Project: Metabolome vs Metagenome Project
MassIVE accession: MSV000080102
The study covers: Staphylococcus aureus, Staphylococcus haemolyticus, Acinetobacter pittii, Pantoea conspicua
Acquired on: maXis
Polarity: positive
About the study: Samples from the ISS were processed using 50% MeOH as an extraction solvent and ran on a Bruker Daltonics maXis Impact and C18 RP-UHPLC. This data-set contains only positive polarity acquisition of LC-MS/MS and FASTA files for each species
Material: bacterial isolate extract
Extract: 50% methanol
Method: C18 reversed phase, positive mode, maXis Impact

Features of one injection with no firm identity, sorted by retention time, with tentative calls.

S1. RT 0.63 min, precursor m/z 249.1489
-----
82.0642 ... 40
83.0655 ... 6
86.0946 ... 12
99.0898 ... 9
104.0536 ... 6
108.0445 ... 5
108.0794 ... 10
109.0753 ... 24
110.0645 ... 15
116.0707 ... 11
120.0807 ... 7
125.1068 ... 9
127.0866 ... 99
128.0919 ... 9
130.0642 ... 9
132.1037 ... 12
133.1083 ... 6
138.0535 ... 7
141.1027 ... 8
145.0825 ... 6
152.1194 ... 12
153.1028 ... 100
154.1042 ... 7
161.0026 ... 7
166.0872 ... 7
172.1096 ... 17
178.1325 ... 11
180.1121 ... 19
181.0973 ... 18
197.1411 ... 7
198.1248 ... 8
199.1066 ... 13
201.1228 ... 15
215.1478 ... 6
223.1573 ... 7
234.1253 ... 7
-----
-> Small ions: 141.1027 C7H13N2O+, 125.1068 C7H13N2+.

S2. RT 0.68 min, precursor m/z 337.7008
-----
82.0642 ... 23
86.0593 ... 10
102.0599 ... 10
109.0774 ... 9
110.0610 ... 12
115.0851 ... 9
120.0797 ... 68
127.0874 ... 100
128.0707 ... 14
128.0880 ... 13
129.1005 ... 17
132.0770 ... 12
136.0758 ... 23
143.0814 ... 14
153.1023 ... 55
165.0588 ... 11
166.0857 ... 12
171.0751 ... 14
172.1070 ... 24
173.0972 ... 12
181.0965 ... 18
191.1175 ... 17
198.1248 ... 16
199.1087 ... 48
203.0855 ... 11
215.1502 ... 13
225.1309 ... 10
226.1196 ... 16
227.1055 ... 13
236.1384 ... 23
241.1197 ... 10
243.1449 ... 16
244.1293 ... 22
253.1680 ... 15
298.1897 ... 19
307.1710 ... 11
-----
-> Small ions: 136.0758 C8H10NO+, 128.0707 C6H10NO2+, 127.0874 C6H11N2O+, 86.0593 C4H8NO+, 82.0642 C5H8N+.

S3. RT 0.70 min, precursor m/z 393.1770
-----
86.0601 ... 13 C4H8NO+
116.0709 ... 7 C5H10NO2+
118.0861 ... 13 C5H12NO2+
120.0805 ... 79 C8H10N+
121.0841 ... 7
126.0550 ... 5 C6H8NO2+
127.0893 ... 5
129.1047 ... 10
136.0751 ... 5 C8H10NO+
138.0556 ... 6 C7H8NO2+
140.0695 ... 5 C7H10NO2+
141.1018 ... 10 C7H13N2O+
143.0828 ... 4
144.0657 ... 4 C6H10NO3+
155.1171 ... 5 C8H15N2O+
157.0687 ... 5
166.0864 ... 22 C9H12NO2+
167.0836 ... 4
172.1080 ... 5 C7H14N3O2+
173.1293 ... 17 C8H17N2O2+
177.1020 ... 26 C10H13N2O+
189.0877 ... 100 C7H13N2O4+
190.0886 ... 7
191.0981 ... 4
201.1214 ... 4
203.0818 ... 6 C11H11N2O2+ (loss of C7H14N2O4)
209.0930 ... 4
211.1084 ... 19 C10H15N2O3+ (loss of C8H10N2O3)
212.1109 ... 4
228.1328 ... 7 C10H18N3O3+ (loss of C8H7NO3)
239.1178 ... 5 C15H15N2O+ (loss of C3H10N2O5)
244.1661 ... 4
247.1251 ... 4
297.1407 ... 4
311.1596 ... 5 C15H23N2O5+ (loss of C3H2N2O)
391.1567 ... 4
-----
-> Likely formula C18H24N4O6 ([M+H]+, ion C18H25N4O6+).

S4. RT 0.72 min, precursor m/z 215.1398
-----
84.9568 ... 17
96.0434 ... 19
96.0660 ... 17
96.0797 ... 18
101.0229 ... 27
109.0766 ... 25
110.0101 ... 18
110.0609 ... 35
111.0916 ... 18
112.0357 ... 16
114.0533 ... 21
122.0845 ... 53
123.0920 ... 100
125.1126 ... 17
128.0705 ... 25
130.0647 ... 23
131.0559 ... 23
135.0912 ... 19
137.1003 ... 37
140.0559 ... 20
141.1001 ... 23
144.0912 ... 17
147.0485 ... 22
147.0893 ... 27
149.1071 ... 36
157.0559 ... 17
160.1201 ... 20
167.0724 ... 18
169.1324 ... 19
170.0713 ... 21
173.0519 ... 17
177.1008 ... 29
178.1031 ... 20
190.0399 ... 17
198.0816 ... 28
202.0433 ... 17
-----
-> Best ion formula, uncertain: C10H19N2O3+. This scan alone may not settle the call.

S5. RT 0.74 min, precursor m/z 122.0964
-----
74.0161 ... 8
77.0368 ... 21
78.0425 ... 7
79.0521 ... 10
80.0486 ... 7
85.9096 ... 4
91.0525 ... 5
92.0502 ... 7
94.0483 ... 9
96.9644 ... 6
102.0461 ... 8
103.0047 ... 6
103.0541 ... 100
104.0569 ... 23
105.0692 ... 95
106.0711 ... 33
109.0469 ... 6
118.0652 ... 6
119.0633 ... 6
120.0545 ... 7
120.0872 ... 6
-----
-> Composition C8H12N+; not identified further. This scan alone may not settle the call. Some main peaks are unassigned, so the spectrum may be mixed.

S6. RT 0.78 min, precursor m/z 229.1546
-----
84.0416 ... 24
84.0796 ... 15
84.9267 ... 7
86.0955 ... 29 C5H12N+ (loss of C6H9NO3)
94.0657 ... 7 C6H8N+ (loss of C5H13NO3)
95.0613 ... 7
96.0454 ... 8
97.0858 ... 10
103.0538 ... 13 C8H7+ (loss of C3H14N2O3)
110.0679 ... 11
111.0070 ... 7 C5H3O3+ (loss of C6H18N2)
111.0372 ... 8
113.0340 ... 17 C4H5N2O2+ (loss of C7H16O)
113.1058 ... 26
116.0703 ... 100 C5H10NO2+ (loss of C6H11NO)
120.0799 ... 10 C8H10N+ (loss of C3H11NO3)
122.0916 ... 9
129.1060 ... 7
130.0474 ... 7
136.0991 ... 7
138.0546 ... 12
138.1065 ... 7
139.0321 ... 7
141.1029 ... 48 C7H13N2O+ (loss of C4H8O2)
144.0661 ... 11 C6H10NO3+ (loss of C5H11N)
153.0076 ... 7
154.0818 ... 7
158.0488 ... 7
162.0867 ... 7
171.0493 ... 7
181.0971 ... 11 C9H13N2O2+ (loss of C2H8O)
183.1093 ... 7
185.0721 ... 8
185.0999 ... 7
194.0565 ... 7
211.1078 ... 11
-----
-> Best ion formula, uncertain: C11H21N2O3+.

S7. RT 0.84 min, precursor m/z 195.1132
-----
50.0085 ... 6
81.0549 ... 6
91.0554 ... 8
95.0613 ... 7
96.0641 ... 7
97.0722 ... 6
97.0918 ... 7
97.9934 ... 6
98.0595 ... 100 C5H8NO+ (loss of C5H7NO)
98.9754 ... 6
99.0625 ... 6
104.0181 ... 8
104.0627 ... 6
107.9763 ... 6
108.0672 ... 9
116.0161 ... 6
120.0815 ... 13 C8H10N+ (loss of C2H5NO2)
121.0302 ... 6
128.0061 ... 10
129.0157 ... 6
130.0690 ... 9
132.0432 ... 6 C8H6NO+ (loss of C2H9NO)
134.1026 ... 9
142.0724 ... 6
143.0551 ... 6
145.0569 ... 7
147.1233 ... 6
148.1233 ... 6
150.1150 ... 6
151.0750 ... 6 C9H11O2+ (loss of CH4N2)
153.0636 ... 9
154.0728 ... 13 C7H10N2O2+•
156.0635 ... 9
178.0617 ... 7
192.0148 ... 6
195.1128 ... 53 C10H15N2O2+ precursor
-----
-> Best ion formula, uncertain: C10H15N2O2+.

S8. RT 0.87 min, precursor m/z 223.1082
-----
78.9126 ... 4
80.0291 ... 4
80.0522 ... 4
82.0297 ... 4
82.0657 ... 15 C5H8N+ (loss of C6H7NO3)
91.0514 ... 17
92.0565 ... 5
93.0754 ... 4
94.0647 ... 4 C6H8N+ (loss of C5H7NO3)
103.0531 ... 32 C8H7+ (loss of C3H8N2O3)
107.0490 ... 5 C7H7O+ (loss of C4H8N2O2)
109.0781 ... 8
110.0625 ... 5
119.0511 ... 6
120.0811 ... 100 C8H10N+ (loss of C3H5NO3)
121.0838 ... 20
122.0658 ... 5
122.0889 ... 5
123.0430 ... 9 C7H7O2+ (loss of C4H8N2O)
124.0096 ... 5
127.0862 ... 27 C6H11N2O+ (loss of C5H4O2)
128.0672 ... 8
131.0465 ... 5
132.0771 ... 4
136.0763 ... 10 C8H10NO+ (loss of C3H5NO2)
137.0419 ... 7
140.0063 ... 4
153.1032 ... 11
154.0145 ... 5
161.1113 ... 7
163.0845 ... 4
167.0916 ... 4
188.9673 ... 4
191.1168 ... 17
199.1111 ... 5
218.1324 ... 6
-----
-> Likely formula C11H14N2O3 ([M+H]+, ion C11H15N2O3+). Likely class: Carboxylic acids and derivatives.
Possible structures for C11H14N2O3 [M+H]+ (probability): 2-(methylcarbamoylamino)-3-phenylpropanoic acid, CNC(=O)NC(Cc1ccccc1)C(=O)O: 0.14 | 2-acetamido-N-hydroxy-3-phenylpropanamide, CC(=O)NC(Cc1ccccc1)C(=O)NO: 0.06 | Glycyl-phenylalanine, NCC(=O)NC(Cc1ccccc1)C(=O)O: 0.05 | none of these: 0.75

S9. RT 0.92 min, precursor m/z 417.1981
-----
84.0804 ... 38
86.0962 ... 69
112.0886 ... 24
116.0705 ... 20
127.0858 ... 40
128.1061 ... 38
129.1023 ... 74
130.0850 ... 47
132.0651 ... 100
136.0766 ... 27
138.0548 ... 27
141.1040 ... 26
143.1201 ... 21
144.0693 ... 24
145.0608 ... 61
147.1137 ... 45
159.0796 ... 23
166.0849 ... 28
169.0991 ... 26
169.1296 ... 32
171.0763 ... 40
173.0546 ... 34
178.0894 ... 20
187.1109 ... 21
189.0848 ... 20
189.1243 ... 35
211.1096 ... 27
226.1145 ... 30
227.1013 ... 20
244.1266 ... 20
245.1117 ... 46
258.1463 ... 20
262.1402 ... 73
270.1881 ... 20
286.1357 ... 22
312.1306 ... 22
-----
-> Small ions: 173.0546 C6H9N2O4+, 132.0651 C5H10NO3+, 129.1023 C6H13N2O+, 116.0705 C5H10NO2+, 86.0962 C5H12N+, 84.0804 C5H10N+.

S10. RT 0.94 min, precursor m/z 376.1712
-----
82.0648 ... 33 C5H8N+
84.0444 ... 45 C4H6NO+
86.0956 ... 46 C5H12N+
102.0538 ... 61
116.0718 ... 34
127.0878 ... 50
129.0657 ... 35 C5H9N2O2+
129.1012 ... 39 C6H13N2O+
130.0863 ... 21 C6H12NO2+
132.0672 ... 33 C8H8N2+•
132.1022 ... 88 C6H14NO2+
138.0529 ... 24
141.1015 ... 28 C7H13N2O+
143.1245 ... 21
153.1024 ... 62 C8H13N2O+
154.0484 ... 30
155.0813 ... 35 C7H11N2O2+
155.1186 ... 21 C8H15N2O+
171.0729 ... 36
172.1105 ... 32
181.0619 ... 84
181.1027 ... 27
182.0469 ... 22 C11H6N2O+•
189.1265 ... 28 C13H17O+ (loss of C2H9N3O7)
197.1278 ... 22 C10H17N2O2+ (loss of C5H9NO6)
199.0729 ... 27 C11H9N3O+•
199.1057 ... 34
201.1214 ... 100
202.1301 ... 24
211.1186 ... 25 C8H19O6+ (loss of C7H7N3O2)
212.0980 ... 28
217.0812 ... 61 C8H13N2O5+ (loss of C7H13NO3)
217.1073 ... 23 C10H17O5+ (loss of C5H9N3O3)
227.0672 ... 38 C9H11N2O5+ (loss of C6H15NO3)
243.1442 ... 25
247.1260 ... 49
-----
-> Likely formula C15H25N3O8 ([M+H]+, ion C15H26N3O8+). This scan alone may not settle the call.

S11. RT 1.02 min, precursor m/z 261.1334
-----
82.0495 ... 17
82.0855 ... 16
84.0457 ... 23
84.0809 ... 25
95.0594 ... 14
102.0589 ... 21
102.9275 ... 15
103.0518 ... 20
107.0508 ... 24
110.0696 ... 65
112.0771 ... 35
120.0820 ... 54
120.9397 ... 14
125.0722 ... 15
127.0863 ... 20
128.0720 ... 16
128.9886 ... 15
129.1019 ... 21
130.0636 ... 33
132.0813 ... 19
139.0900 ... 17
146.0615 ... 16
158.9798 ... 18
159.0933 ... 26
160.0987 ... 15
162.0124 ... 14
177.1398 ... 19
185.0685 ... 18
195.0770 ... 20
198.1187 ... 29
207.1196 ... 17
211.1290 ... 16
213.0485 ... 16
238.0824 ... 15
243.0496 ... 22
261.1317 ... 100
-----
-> Small ions: 132.0813 C9H10N+, 95.0594 C5H7N2+, 84.0809 C5H10N+.

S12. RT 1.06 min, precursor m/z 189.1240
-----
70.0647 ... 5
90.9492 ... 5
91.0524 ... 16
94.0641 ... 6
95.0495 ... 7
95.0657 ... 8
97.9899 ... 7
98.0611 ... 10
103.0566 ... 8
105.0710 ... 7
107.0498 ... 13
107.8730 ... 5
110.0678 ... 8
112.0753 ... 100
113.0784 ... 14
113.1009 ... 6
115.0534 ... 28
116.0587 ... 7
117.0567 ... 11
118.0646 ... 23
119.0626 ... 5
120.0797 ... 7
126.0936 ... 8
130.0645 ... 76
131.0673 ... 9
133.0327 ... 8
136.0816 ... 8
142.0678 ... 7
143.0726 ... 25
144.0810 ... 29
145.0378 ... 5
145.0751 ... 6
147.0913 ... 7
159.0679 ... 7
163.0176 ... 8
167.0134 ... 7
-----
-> Best ion formula, uncertain: C8H17N2O3+. Some main peaks are unassigned, so the spectrum may be mixed.

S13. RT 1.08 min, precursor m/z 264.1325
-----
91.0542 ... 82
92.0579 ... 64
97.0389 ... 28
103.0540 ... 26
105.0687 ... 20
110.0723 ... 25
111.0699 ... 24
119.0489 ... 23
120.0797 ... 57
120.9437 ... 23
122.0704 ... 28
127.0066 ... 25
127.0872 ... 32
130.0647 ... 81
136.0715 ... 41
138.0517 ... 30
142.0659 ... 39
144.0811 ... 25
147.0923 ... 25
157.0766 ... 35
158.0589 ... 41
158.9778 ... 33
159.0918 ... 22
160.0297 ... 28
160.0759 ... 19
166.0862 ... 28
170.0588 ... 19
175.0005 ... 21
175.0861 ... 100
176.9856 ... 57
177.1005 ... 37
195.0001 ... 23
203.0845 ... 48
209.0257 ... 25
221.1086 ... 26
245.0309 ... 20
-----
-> Small ions: 130.0647 C9H8N+, 127.0872 C6H11N2O+, 122.0704 C6H8N3+, 103.0540 C8H7+, 97.0389 C4H5N2O+, 91.0542 C7H7+.

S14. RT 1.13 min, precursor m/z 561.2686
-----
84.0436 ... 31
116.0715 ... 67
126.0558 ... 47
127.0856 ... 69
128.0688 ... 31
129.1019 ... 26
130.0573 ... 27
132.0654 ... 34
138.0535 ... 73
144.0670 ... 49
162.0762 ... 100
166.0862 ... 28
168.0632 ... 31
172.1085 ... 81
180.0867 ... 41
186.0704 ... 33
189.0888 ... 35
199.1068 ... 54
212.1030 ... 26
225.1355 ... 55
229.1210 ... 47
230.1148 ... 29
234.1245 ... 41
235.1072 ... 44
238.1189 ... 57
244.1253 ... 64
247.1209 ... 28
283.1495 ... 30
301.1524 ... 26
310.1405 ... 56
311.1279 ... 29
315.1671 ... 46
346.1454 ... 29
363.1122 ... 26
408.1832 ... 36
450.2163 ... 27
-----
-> Small ions: 132.0654 C5H10NO3+, 126.0558 C6H8NO2+, 116.0715 C5H10NO2+, 84.0436 C4H6NO+.

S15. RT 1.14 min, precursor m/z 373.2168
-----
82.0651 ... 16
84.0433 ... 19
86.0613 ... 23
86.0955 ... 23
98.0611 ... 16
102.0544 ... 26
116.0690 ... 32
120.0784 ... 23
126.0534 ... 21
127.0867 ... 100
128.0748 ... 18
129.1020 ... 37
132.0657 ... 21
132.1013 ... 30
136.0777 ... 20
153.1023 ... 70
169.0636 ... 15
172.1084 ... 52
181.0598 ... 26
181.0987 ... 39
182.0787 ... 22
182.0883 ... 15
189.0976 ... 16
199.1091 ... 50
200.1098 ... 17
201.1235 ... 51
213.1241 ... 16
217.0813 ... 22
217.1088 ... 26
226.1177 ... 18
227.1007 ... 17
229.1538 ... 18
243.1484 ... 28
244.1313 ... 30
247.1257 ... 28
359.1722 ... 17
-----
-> Small ions: 153.1023 C8H13N2O+, 132.0657 C5H10NO3+, 127.0867 C6H11N2O+, 102.0544 C4H8NO2+, 86.0955 C5H12N+, 82.0651 C5H8N+.

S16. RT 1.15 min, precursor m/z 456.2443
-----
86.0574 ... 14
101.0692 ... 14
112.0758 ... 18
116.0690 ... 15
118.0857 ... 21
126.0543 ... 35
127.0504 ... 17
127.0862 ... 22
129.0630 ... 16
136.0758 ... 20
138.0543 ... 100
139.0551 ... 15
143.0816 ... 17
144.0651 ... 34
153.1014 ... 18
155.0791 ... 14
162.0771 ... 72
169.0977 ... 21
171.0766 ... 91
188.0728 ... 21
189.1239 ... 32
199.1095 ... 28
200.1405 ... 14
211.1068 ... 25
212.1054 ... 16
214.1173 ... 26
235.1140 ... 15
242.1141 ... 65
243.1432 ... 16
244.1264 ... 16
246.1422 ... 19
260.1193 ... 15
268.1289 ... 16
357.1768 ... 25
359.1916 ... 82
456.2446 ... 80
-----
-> Small ions: 144.0651 C6H10NO3+, 136.0758 C8H10NO+, 118.0857 C5H12NO2+, 112.0758 C6H10NO+.
